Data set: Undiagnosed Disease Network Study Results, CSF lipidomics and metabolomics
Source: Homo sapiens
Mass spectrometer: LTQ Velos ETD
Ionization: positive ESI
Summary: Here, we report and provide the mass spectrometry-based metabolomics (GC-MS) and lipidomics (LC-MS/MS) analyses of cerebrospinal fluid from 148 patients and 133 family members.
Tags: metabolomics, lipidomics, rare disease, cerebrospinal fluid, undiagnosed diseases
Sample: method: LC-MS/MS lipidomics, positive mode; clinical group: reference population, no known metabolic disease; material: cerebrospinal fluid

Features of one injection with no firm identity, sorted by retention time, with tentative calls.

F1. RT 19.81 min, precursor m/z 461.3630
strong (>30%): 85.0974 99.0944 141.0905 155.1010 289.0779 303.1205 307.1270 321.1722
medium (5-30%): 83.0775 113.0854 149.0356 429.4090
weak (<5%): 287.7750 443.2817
Ion formula C29H49O4+; adduct and structure open. A better scan would help confirm this. Much of the strong signal is not assigned to this ion.

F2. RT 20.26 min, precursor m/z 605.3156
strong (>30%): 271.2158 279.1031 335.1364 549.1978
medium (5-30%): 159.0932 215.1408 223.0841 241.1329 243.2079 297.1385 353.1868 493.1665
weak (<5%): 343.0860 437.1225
Ion formula C33H51O6P2+; adduct and structure open. A better scan would help confirm this. Much of the strong signal is not assigned to this ion.

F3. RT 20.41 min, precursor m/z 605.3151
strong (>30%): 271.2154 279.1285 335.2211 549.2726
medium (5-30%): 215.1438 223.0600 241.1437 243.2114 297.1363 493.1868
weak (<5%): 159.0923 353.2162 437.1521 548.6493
Ion formula C33H51O6P2+; adduct and structure open. A better scan would help confirm this.

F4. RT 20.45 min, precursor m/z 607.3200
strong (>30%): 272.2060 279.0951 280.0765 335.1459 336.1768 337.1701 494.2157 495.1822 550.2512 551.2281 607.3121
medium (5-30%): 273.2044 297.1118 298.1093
Tentative composition C33H51O6P2+. The selected precursor is its M+2 isotope peak.

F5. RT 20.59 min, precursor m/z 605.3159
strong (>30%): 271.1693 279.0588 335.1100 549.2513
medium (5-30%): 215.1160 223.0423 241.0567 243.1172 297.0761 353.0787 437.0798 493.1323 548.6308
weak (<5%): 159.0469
Ion formula C33H51O6P2+; adduct and structure open. A better scan would help confirm this.

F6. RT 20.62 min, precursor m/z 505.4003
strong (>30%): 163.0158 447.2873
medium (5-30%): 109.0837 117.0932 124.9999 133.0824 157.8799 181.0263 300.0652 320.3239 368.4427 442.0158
Tentative composition C30H53N2O4+. A better scan would help confirm this. Much of the strong signal is not assigned to this ion.

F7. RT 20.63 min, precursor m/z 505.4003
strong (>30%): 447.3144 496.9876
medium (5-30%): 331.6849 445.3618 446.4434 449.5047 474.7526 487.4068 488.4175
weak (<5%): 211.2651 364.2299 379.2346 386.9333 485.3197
Tentative composition C30H53N2O4+. A better scan would help confirm this. Much of the strong signal is not assigned to this ion.

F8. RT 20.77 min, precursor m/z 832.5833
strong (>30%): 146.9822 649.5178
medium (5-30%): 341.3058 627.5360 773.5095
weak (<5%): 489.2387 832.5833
Tentatively the lipid PC 38:4 (C46H84NO8P, [M+Na]+). (p = 0.50).
Fragment ions: 146.9822 C2H5NaO4P+; 341.3058 C21H41O3+; 489.2387 C25H39NaO6P+; 773.5095 C43H75NaO8P+ (loss of C3H9N); 832.5833 C46H84NNaO8P+ precursor

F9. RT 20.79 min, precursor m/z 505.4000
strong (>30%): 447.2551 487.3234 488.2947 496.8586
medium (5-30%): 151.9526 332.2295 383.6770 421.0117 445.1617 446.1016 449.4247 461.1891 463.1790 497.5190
Tentative composition C30H53N2O4+. A better scan would help confirm this. Much of the strong signal is not assigned to this ion.

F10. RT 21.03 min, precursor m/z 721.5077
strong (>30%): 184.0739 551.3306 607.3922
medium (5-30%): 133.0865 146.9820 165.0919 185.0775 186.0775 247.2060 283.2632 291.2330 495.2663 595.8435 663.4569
Fragments with one fitting formula: 165.0919 C10H13O2+, 133.0865 C6H13O3+.

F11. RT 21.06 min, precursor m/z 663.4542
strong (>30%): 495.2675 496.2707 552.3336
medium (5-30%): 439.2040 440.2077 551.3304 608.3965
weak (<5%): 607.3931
Likely Tris(2,4-di-tert-butylphenyl)phosphate, CC(C)(C)c1ccc(OP(=O)(Oc2ccc(C(C)(C)C)cc2C(C)(C)C)Oc2ccc(C(C)(C)C)cc2C(C)(C)C)c(C(C)(C)C)c1 (C42H63O4P, [M+H]+).

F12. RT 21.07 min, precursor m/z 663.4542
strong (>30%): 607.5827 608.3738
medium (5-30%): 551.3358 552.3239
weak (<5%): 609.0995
Ion formula C42H64O4P+; adduct and structure open. A better scan would help confirm this. Much of the strong signal is not assigned to this ion.

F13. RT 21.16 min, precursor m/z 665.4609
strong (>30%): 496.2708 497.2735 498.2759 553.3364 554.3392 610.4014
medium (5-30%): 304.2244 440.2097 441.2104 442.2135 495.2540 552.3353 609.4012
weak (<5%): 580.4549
Tentative composition C42H64O4P+. The selected precursor is its M+2 isotope peak.

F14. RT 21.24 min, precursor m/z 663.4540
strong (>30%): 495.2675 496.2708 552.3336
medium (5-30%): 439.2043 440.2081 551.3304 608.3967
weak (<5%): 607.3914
Likely Tris(2,4-di-tert-butylphenyl)phosphate, CC(C)(C)c1ccc(OP(=O)(Oc2ccc(C(C)(C)C)cc2C(C)(C)C)Oc2ccc(C(C)(C)C)cc2C(C)(C)C)c(C(C)(C)C)c1 (C42H63O4P, [M+H]+).

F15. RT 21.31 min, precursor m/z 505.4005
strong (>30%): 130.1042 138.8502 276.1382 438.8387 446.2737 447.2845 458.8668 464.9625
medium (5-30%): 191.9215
Tentative composition C30H53N2O4+. A better scan would help confirm this.

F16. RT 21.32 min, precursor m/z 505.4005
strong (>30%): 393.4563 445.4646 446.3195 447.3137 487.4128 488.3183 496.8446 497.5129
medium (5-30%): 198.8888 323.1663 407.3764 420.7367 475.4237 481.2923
Tentative composition C30H53N2O4+. A better scan would help confirm this. Much of the strong signal is not assigned to this ion.

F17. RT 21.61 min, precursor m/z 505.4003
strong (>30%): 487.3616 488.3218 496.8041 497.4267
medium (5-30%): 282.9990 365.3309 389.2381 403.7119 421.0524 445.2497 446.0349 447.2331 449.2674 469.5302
Tentative composition C30H53N2O4+. A better scan would help confirm this.

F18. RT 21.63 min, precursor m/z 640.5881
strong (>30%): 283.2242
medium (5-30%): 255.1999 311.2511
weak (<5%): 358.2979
Tentative composition C39H78NO5+.

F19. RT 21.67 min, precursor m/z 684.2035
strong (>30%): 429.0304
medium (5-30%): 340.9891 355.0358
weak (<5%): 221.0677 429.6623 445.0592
Reads as siloxane background ion. A better scan would help confirm this. (p = 0.93)

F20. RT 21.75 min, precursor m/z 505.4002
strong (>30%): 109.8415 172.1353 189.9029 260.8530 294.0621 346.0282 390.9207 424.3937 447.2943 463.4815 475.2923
Tentative composition C30H53N2O4+. A better scan would help confirm this. Much of the strong signal is not assigned to this ion.

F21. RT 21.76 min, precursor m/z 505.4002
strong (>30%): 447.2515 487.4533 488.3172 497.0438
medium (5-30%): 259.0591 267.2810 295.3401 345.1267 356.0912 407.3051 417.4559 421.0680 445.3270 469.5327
Tentative composition C30H53N2O4+. A better scan would help confirm this. Much of the strong signal is not assigned to this ion.

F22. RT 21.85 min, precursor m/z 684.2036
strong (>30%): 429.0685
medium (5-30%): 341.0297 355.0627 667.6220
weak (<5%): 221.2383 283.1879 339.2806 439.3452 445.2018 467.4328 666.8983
Reads as siloxane background ion. A better scan would help confirm this. (p = 0.93)

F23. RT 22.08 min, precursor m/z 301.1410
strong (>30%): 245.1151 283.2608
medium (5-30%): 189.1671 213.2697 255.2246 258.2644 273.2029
Likely formula C16H22O4 ([M+Na]+, ion C16H22NaO4+).

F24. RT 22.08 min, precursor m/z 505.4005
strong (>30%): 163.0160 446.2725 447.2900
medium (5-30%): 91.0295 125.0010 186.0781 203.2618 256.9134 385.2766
Tentative composition C30H53N2O4+. A better scan would help confirm this.

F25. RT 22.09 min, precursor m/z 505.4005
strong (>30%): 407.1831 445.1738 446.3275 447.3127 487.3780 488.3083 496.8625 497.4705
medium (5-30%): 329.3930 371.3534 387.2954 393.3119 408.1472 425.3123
Tentative composition C30H53N2O4+. A better scan would help confirm this.

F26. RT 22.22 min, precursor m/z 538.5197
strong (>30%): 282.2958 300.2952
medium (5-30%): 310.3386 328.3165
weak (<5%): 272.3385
Ion formula C34H68NO3+; adduct and structure open. A better scan would help confirm this. Much of the strong signal is not assigned to this ion.

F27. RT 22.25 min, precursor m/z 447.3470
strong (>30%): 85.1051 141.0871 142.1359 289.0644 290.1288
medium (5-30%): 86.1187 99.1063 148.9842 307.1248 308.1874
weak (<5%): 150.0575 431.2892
Tentative composition C28H47O4+. Much of the strong signal is not assigned to this ion.

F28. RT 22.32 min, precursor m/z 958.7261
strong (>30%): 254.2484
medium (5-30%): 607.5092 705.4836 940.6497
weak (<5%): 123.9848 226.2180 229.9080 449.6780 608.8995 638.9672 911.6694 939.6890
Tentatively CCC=CCC=CCC=CCC=CCC=CCC=CCCCCC(=O)OC(COC=CCCCCCCCCCCCC)COP(=O)(O)OCCNC(=O)CCCCCCCCCCCCC or a related isomer (C57H100NO8P, [M+H]+). Class: Glycerophospholipids. (p = 0.50).
Fragment ions: 254.2484 C16H32NO+; 705.4836 C41H70O7P+
Candidates for C57H100NO8P [M+H]+, with the chance of each: 13% CCCCCC=CCC=CCC=CCC=CCCCC(=O)OC(COC=CCCCCCCC=CCC=CCCCCC)COP(=O)(O)OCCNC(=O)CCCCCCCCCCCCC; 11% CCC=CCC=CCC=CCC=CCC=CCCCC(=O)OC(COC=CCCCCCCCCCCC=CCCCC)COP(=O)(O)OCCNC(=O)CCCCCCCCCCCCC; 11% CCC=CCC=CCC=CCC=CCC=CCCCC(=O)OC(COC=CCCCCCCCCC=CCCCCCC)COP(=O)(O)OCCNC(=O)CCCCCCCCCCCCC; 10% CCC=CCC=CCC=CCC=CCC=CCC=CCCCCC(=O)OC(COC=CCCCCCCCCCCCC)COP(=O)(O)OCCNC(=O)CCCCCCCCCCCCC; 10% CCC=CCC=CCC=CCC=CCC=CCCCC(=O)OC(COC=CCCCCCCC=CCCCCCCCC)COP(=O)(O)OCCNC(=O)CCCCCCCCCCCCC; 45% something else

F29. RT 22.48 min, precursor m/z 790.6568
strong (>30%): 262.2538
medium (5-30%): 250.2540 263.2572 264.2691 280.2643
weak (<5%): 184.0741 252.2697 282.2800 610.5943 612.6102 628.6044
Tentatively the lipid HexCer 42:3;O2 (C48H89NO8, [M+H-H2O]+). (p = 0.57).
Fragment ions: 250.2540 C17H32N+; 262.2538 C18H32N+; 264.2691 C18H34N+; 280.2643 C18H34NO+; 612.6102 C42H78NO+
